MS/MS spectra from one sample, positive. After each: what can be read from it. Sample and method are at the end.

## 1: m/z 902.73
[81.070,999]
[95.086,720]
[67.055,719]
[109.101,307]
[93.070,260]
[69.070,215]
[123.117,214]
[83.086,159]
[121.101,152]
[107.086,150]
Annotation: Ion formula probably C57H98NaO6+. tR 612 s.

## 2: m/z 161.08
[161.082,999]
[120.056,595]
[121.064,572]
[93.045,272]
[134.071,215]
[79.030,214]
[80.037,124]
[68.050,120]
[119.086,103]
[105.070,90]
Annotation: Small ions: 93.045 C5H5N2+, 79.030 C4H3N2+, 68.050 C4H6N+. tR 615 s.

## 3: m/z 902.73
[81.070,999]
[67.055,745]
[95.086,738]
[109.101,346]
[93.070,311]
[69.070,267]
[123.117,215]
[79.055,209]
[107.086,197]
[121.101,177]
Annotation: Ion formula probably C57H98NaO6+. tR 616 s.

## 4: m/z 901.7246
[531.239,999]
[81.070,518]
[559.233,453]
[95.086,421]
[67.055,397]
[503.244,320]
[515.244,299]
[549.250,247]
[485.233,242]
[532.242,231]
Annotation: Small ions: 95.086 C7H11+, 81.070 C6H9+, 67.055 C5H7+. tR 607 s.

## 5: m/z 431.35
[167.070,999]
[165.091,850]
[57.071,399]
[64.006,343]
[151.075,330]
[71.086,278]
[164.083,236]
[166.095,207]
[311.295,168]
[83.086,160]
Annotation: Small ions: 83.086 C6H11+, 71.086 C5H11+, 57.071 C4H9+. tR 612 s.

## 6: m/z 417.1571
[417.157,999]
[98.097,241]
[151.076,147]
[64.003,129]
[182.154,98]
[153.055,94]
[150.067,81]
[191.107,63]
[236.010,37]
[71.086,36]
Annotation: Small ions: 98.097 C6H12N+, 71.086 C5H11+. tR 613 s.

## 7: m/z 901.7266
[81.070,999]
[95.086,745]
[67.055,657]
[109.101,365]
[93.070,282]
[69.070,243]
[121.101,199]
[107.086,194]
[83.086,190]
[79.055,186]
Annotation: Small ions: 109.101 C8H13+, 107.086 C8H11+, 95.086 C7H11+, 93.070 C7H9+, 83.086 C6H11+, 81.070 C6H9+, 79.055 C6H7+, 69.070 C5H9+, 67.055 C5H7+. tR 614 s.

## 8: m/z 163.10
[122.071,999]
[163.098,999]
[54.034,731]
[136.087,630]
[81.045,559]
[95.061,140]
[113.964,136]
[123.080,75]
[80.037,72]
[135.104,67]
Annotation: Small ions: 95.061 C5H7N2+, 81.045 C4H5N2+, 54.034 C3H4N+. tR 617 s.

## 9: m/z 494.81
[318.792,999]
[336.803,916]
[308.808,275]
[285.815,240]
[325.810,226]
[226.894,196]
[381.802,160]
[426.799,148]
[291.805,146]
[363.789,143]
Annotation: Likely inorganic or metal-containing ion. Confidence 0.80. tR 613 s.

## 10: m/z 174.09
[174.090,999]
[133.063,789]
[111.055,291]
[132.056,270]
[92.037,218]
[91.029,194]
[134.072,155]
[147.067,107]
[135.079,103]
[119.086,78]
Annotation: Small ions: 132.056 C7H6N3+, 119.086 C9H11+. tR 608 s.

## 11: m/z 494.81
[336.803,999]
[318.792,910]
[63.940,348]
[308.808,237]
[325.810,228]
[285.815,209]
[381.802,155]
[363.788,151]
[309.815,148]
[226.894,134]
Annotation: Likely inorganic or metal-containing ion. Confidence 0.80. tR 617 s.

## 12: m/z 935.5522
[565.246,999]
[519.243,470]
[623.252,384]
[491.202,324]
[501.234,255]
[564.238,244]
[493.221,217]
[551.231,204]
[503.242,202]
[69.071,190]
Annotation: Small ions: 69.071 C5H9+. tR 599 s.

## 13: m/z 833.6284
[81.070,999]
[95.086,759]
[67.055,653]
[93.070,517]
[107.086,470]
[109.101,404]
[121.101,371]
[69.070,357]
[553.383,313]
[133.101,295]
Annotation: Small ions: 109.101 C8H13+, 107.086 C8H11+, 95.086 C7H11+, 93.070 C7H9+, 81.070 C6H9+, 69.070 C5H9+, 67.055 C5H7+. tR 611 s.

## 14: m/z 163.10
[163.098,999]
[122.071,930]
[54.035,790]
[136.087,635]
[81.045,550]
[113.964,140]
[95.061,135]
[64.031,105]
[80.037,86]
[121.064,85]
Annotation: Small ions: 95.061 C5H7N2+, 81.045 C4H5N2+, 54.035 C3H4N+. tR 613 s.

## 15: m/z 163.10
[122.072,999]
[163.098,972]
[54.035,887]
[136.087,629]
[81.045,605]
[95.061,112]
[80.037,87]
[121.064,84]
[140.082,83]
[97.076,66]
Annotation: Small ions: 95.061 C5H7N2+, 81.045 C4H5N2+, 54.035 C3H4N+. tR 598 s.

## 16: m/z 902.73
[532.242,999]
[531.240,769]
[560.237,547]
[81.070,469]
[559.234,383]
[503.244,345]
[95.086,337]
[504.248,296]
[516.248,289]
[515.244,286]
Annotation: Ion formula probably C57H98NaO6+. What was isolated is the M+1 isotope of that ion. tR 605 s.

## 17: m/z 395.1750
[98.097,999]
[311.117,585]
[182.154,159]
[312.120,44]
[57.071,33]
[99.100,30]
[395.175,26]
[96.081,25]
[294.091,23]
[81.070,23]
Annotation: Small ions: 98.097 C6H12N+. tR 614 s.

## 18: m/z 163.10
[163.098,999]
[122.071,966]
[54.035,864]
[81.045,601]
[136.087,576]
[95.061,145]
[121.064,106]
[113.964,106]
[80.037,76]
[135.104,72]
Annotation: Small ions: 95.061 C5H7N2+, 81.045 C4H5N2+, 54.035 C3H4N+. tR 605 s.

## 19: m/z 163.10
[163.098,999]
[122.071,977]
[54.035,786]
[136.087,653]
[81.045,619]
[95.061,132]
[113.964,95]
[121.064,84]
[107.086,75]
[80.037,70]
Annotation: Small ions: 107.086 C8H11+, 95.061 C5H7N2+, 81.045 C4H5N2+, 54.035 C3H4N+. tR 602 s.

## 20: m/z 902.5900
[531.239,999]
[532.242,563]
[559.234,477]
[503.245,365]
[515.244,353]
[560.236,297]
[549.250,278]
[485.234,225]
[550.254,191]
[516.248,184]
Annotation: Unknown. tR 605 s.

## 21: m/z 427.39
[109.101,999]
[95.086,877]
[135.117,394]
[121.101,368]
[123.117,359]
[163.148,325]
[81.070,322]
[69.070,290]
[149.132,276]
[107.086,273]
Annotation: Small ions: 163.148 C12H19+, 149.132 C11H17+, 123.117 C9H15+, 109.101 C8H13+, 107.086 C8H11+, 95.086 C7H11+, 81.070 C6H9+, 69.070 C5H9+. tR 612 s.

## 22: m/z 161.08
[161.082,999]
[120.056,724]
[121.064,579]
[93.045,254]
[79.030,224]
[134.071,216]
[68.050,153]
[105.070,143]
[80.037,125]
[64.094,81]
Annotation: Small ions: 93.045 C5H5N2+, 79.030 C4H3N2+, 68.050 C4H6N+. tR 603 s.

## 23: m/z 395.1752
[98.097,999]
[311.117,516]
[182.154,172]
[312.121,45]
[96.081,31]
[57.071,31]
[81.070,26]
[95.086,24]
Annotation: Small ions: 98.097 C6H12N+. tR 610 s.

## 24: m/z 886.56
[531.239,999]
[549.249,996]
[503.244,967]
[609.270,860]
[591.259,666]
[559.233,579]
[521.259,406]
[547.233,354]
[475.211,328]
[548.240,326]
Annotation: Ion formula probably C55H73N4O6+. What was isolated is the M+1 isotope of that ion. Confidence 0.59. tR 601 s.

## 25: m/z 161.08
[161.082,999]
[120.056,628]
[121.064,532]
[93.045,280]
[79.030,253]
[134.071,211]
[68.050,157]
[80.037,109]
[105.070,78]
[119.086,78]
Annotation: Small ions: 93.045 C5H5N2+, 79.030 C4H3N2+, 68.050 C4H6N+. tR 607 s.

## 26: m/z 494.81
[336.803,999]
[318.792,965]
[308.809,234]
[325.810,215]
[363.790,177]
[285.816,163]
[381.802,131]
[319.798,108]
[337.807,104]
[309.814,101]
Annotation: Likely inorganic or metal-containing ion. Confidence 0.80. tR 606 s.

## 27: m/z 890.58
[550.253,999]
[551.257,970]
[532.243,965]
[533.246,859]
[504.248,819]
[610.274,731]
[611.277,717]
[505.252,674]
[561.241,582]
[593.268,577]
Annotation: No confident match or formula. tR 602 s.

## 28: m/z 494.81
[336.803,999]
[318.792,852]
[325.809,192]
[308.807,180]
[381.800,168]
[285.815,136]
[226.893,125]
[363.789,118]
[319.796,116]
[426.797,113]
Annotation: Likely inorganic or metal-containing ion. Confidence 0.80. tR 603 s.

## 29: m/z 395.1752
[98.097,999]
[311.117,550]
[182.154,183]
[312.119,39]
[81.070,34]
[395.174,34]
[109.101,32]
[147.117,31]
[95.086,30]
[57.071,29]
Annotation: Small ions: 98.097 C6H12N+. tR 607 s.

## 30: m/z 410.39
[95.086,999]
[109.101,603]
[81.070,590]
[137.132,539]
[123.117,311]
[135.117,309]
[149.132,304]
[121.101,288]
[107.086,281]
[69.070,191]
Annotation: Small ions: 149.132 C11H17+, 137.132 C10H17+, 123.117 C9H15+, 109.101 C8H13+, 107.086 C8H11+, 95.086 C7H11+, 81.070 C6H9+, 69.070 C5H9+. tR 617 s.

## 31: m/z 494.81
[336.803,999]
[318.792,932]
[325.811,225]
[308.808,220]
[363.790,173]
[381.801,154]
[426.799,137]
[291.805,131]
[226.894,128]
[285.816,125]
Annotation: Likely inorganic or metal-containing ion. Confidence 0.80. tR 610 s.

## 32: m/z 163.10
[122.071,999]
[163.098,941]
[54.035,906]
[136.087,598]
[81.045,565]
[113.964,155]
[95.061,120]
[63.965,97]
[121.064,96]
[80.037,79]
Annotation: Small ions: 95.061 C5H7N2+, 81.045 C4H5N2+, 54.035 C3H4N+. tR 609 s.

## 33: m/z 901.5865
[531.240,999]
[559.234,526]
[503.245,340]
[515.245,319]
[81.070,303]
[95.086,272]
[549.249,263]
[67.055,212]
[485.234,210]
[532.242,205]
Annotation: Small ions: 95.086 C7H11+, 81.070 C6H9+, 67.055 C5H7+. tR 606 s.

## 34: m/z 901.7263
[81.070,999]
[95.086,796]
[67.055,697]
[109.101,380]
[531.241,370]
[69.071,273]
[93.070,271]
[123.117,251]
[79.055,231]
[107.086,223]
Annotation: Small ions: 123.117 C9H15+, 109.101 C8H13+, 107.086 C8H11+, 95.086 C7H11+, 93.070 C7H9+, 81.070 C6H9+, 79.055 C6H7+, 69.071 C5H9+, 67.055 C5H7+. tR 611 s.

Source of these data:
Organism or sample type: Euphorbiaceae
MS platform: Q-Exactive Plus
Preparation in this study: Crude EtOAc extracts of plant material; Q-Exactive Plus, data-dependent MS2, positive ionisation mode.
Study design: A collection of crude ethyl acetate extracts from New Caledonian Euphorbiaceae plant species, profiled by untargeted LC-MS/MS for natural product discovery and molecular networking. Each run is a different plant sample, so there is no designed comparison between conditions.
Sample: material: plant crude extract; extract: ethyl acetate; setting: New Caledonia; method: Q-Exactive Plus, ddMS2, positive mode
Study: New Caledonian Euphorbiaceae part1
Keywords: euphorbiaceae, new-caledonia
